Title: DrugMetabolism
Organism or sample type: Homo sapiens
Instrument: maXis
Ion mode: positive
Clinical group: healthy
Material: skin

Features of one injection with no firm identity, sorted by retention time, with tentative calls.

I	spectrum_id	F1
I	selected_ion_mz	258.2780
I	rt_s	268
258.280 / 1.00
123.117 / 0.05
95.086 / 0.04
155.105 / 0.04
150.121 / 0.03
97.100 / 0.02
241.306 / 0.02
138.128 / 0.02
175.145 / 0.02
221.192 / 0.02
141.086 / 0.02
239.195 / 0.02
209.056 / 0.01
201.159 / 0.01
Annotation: Tentative composition C16H36NO+. A better scan would help confirm this.

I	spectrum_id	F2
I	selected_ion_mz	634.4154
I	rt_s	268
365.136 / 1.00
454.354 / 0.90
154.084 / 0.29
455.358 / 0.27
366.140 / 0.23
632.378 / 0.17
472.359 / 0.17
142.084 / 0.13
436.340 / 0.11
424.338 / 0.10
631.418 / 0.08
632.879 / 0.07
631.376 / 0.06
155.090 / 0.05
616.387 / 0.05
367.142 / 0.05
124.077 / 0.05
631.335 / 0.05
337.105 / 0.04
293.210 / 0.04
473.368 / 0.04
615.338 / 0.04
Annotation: Precursor loses C6H10O5 to 472.359, C6H12O6 to 454.354.

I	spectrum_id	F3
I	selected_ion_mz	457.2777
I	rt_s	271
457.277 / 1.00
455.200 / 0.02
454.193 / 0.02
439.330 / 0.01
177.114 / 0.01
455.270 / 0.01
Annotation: Tentative composition C22H42NaO8+. Another ion of the same compound would help confirm this.

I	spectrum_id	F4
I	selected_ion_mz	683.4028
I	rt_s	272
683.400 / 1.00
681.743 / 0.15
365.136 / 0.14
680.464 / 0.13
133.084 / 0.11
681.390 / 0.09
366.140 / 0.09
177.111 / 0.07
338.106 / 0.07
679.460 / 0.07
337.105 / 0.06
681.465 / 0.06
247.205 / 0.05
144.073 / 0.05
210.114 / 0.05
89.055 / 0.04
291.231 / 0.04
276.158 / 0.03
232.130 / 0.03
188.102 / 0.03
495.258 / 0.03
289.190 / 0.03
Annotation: Tentative composition C42H55N2O6+. Another ion of the same compound would help confirm this. Confidence 0.54.
Peak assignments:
232.130 = C14H18NO2+
247.205 = C17H27O+
276.158 = C16H22NO3+
289.190 = C17H25N2O2+
291.231 = C19H31O2+
337.105 = C20H17O5+
365.136 = C22H21O5+
683.400 = precursor

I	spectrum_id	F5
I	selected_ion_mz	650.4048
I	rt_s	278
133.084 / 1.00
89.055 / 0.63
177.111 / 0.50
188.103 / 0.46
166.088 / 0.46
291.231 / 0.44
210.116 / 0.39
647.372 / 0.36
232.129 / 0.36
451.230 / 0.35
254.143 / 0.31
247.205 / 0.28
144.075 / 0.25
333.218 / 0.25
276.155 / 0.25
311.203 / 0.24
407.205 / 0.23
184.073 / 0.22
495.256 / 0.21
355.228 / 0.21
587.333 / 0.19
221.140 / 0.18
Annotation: Fragments with one fitting formula: 144.075 C5H10N3O2+.

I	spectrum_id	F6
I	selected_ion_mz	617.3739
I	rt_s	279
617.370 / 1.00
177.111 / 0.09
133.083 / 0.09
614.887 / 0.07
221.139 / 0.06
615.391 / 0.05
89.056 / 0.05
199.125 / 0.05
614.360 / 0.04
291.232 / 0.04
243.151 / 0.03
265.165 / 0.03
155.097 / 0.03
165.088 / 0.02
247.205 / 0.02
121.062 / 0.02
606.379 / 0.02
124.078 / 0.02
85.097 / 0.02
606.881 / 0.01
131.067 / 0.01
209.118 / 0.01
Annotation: Tentative composition C28H57O14+. A better scan would help confirm this.

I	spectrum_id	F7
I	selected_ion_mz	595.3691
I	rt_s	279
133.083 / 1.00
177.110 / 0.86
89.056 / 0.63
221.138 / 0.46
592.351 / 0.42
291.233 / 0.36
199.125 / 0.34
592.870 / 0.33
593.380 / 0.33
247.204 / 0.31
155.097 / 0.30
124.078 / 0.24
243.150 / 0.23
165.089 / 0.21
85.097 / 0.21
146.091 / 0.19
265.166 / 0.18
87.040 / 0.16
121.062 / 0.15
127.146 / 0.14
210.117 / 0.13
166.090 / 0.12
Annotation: Not annotated.

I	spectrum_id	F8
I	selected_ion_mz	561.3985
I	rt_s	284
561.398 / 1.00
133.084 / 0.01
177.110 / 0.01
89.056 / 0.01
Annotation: Tentative composition C28H58NaO9+.

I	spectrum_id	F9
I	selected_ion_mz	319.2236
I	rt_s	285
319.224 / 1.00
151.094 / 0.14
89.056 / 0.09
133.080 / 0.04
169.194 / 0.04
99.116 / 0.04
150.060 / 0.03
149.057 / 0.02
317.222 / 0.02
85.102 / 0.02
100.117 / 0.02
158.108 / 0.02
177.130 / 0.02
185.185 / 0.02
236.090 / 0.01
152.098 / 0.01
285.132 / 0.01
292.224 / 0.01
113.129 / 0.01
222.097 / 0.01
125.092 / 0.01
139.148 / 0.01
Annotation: Fragments with one fitting formula: 169.194 C12H25+, 139.148 C10H19+, 99.116 C7H15+, 85.102 C6H13+.

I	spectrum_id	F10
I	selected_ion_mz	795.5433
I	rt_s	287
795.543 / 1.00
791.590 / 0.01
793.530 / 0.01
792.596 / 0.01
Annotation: Tentative composition C39H80NaO14+. Another ion of the same compound would help confirm this.

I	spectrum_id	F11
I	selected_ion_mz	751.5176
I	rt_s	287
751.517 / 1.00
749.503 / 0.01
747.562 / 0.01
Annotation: The ion is C37H76NaO13+. Another ion of the same compound would help confirm this.

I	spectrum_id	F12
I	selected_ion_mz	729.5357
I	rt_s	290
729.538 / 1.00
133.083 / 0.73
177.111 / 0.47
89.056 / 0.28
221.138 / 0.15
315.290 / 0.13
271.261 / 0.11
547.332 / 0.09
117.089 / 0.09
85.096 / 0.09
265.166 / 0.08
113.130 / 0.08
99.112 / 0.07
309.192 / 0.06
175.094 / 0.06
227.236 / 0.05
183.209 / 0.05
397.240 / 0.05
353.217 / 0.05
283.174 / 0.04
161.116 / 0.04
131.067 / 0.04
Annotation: The ion is C37H77O13+.

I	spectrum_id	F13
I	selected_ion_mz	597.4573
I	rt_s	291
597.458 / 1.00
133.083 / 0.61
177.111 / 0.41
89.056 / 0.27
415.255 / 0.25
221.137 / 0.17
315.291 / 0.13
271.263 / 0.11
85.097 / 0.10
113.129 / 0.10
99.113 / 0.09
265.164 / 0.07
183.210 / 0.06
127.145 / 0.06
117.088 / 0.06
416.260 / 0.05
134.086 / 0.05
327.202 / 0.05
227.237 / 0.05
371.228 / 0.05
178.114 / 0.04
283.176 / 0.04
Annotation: C31H65O10+; most likely C31H64O10 as [M+H]+. No structure assigned.

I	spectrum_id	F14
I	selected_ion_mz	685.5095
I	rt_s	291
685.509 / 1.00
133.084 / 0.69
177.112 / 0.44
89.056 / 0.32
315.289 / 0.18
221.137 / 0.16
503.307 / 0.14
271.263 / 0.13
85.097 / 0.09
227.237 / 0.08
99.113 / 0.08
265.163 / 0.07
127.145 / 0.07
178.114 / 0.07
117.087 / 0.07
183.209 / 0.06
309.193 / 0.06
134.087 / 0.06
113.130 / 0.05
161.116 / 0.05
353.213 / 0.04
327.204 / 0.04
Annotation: [M+H]+ of C35H72O12; a weak lead is CCCCCCCCCCCCCOCCOCCOCCOCCOCCOCCOCCOCCOCCOCCOCCO or something close to it. Confidence 0.51.
Peak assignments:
133.084 = C6H13O3+
161.116 = C8H17O3+
177.112 = C8H17O4+
183.209 = C13H27+
221.137 = C10H21O5+
227.237 = C15H31O+
265.163 = C12H25O6+
271.263 = C17H35O2+
315.289 = C19H39O3+
503.307 = C22H47O12+
685.509 = precursor
Possible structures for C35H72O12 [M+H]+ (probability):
CCCCCCCCCCCCCOCCOCCOCCOCCOCCOCCOCCOCCOCCOCCOCCO 37%
CC(C)CCCCCCCCCCOCCOCCOCCOCCOCCOCCOCCOCCOCCOCCOCCO 4%
other 59%

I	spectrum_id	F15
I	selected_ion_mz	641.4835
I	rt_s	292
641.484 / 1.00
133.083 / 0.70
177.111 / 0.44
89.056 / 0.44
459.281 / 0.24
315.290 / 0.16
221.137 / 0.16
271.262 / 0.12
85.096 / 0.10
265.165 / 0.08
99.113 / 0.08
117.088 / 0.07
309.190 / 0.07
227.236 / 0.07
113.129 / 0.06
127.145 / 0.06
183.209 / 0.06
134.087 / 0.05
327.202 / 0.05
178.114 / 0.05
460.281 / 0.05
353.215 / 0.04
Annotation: The ion is C33H69O11+.

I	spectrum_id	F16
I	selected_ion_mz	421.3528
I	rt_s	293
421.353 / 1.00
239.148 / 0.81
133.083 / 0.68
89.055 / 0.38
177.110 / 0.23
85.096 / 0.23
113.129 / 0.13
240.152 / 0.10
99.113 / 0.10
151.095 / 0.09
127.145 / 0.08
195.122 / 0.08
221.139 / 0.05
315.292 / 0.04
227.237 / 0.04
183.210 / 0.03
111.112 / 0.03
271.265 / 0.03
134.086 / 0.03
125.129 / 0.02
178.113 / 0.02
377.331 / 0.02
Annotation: The ion is C23H49O6+. A better scan would help confirm this.

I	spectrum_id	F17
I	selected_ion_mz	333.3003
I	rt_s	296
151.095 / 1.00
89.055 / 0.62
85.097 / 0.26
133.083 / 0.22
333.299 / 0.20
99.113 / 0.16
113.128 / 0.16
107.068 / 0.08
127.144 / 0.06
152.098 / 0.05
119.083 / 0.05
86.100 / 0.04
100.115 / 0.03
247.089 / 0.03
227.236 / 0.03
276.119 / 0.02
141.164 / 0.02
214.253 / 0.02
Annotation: Tentative composition C19H41O4+. A better scan would help confirm this. Much of the strong signal is not assigned to this ion.

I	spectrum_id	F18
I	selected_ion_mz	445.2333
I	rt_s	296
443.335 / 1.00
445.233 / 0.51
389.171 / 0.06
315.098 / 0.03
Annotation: Tentative composition C20H39NaO7P+. Much of the strong signal is not assigned to this ion.

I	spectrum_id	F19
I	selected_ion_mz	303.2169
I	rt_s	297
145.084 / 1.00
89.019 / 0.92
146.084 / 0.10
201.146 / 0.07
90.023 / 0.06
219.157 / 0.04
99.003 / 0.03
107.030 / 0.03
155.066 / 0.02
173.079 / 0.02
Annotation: The ion is C16H31O5+. A better scan would help confirm this. Much of the strong signal is not assigned to this ion.

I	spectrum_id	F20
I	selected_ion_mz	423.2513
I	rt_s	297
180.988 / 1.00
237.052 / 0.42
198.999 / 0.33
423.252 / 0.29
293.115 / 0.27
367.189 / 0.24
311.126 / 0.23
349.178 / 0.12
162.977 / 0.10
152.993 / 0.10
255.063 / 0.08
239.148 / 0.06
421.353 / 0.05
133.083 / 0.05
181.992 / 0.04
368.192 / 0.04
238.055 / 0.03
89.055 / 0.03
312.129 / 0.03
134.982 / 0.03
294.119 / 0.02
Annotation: Likely dibutyl 2-dibutoxyphosphorylbutanedioate, CCCCOC(=O)CC(C(=O)OCCCC)P(=O)(OCCCC)OCCCC (C20H39O7P, [M+H]+). Confidence 0.76.
Peak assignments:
152.993 = C3H6O5P+
162.977 = C4H4O5P+
180.988 = C4H6O6P+
198.999 = C4H8O7P+
237.052 = C8H14O6P+
255.063 = C8H16O7P+
293.115 = C12H22O6P+
311.126 = C12H24O7P+
349.178 = C16H30O6P+
367.189 = C16H32O7P+
423.252 = precursor
Possible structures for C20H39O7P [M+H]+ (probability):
dibutyl 2-dibutoxyphosphorylbutanedioate, CCCCOC(=O)CC(C(=O)OCCCC)P(=O)(OCCCC)OCCCC 76%
other 24%

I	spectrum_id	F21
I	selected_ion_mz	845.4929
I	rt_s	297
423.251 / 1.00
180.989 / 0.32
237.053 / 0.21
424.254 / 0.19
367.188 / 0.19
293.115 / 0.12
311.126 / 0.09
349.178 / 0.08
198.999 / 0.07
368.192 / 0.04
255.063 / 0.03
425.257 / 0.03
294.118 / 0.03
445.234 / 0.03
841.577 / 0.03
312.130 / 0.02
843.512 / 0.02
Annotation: Tentative composition C40H79O14P2+. Confidence 0.66.
Peak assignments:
180.989 = C4H6O6P+
198.999 = C4H8O7P+

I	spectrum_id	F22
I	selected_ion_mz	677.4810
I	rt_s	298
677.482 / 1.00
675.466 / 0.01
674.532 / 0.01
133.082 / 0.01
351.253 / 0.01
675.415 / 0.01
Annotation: The ion is C34H70NaO11+. Another ion of the same compound would help confirm this.
